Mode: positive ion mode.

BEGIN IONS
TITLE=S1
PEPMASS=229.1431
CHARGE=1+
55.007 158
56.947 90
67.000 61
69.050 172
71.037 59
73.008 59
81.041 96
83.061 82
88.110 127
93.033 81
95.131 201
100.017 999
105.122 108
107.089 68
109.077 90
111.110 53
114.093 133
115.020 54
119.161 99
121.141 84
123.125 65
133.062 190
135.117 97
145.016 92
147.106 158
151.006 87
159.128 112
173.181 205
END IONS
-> Formula: undetermined. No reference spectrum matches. Retention time: 2520 s.

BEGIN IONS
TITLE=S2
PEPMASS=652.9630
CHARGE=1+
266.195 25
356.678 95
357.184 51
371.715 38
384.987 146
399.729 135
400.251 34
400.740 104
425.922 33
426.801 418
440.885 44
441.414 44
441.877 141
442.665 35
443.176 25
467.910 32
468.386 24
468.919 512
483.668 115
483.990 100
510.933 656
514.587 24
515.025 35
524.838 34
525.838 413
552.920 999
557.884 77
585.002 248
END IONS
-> Reads as inorganic or metal-containing ion. Retention time: 2519 s.

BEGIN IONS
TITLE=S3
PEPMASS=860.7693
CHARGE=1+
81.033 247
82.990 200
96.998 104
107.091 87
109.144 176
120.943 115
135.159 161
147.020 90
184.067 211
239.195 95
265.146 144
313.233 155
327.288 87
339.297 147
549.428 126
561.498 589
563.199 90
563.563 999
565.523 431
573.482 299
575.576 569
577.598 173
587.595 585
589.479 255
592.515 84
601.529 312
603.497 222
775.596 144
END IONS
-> Best ion formula, uncertain: C54H102NO6+. Retention time: 2522 s.

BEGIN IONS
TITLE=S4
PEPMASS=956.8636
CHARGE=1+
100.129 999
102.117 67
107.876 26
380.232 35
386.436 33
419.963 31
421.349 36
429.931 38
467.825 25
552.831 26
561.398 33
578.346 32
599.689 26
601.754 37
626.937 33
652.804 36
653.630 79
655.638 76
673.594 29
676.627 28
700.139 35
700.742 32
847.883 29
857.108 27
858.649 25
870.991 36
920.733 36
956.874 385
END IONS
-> Best ion formula, uncertain: C61H114NO6+. Much of the strong signal is not assigned to this ion. Retention time: 2522 s.

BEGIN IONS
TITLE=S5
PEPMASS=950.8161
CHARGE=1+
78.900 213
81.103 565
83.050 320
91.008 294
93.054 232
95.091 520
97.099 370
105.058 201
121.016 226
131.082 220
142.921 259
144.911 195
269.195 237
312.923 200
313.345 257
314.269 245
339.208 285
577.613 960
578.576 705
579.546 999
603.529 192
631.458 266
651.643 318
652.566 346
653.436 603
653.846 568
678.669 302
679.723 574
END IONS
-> The ion is C61H108NO6+. Retention time: 2523 s.

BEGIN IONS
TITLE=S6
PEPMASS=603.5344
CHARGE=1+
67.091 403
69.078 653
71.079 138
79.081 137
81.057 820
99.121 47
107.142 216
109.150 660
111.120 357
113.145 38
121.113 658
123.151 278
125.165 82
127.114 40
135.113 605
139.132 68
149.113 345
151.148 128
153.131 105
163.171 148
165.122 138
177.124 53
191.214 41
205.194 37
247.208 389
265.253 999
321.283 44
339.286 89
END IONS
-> Best ion formula, uncertain: C39H71O4+. Retention time: 2518 s.

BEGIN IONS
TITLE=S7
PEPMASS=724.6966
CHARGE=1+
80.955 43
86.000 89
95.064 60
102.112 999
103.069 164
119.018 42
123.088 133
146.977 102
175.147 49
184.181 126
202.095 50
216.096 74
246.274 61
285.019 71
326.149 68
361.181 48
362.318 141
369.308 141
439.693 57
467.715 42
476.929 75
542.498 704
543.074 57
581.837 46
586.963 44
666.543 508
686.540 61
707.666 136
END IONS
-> Best ion formula, uncertain: C49H90NO2+. Much of the strong signal is not assigned to this ion. Retention time: 2520 s.

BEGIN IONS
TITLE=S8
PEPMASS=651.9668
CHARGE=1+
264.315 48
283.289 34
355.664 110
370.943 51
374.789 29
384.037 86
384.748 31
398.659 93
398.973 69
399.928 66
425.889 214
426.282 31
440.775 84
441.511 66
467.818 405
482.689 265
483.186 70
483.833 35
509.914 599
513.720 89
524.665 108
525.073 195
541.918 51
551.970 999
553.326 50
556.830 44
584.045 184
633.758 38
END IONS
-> Reads as inorganic or metal-containing ion. Retention time: 2519 s.

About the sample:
Organism: Homo sapiens
Mass spectrometer: Orbitrap Eclipse
Study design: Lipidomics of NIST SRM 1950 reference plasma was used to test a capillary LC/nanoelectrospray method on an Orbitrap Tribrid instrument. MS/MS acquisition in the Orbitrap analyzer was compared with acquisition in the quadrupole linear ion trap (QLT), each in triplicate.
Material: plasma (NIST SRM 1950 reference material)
Method: MS/MS in quadrupole linear ion trap
Title: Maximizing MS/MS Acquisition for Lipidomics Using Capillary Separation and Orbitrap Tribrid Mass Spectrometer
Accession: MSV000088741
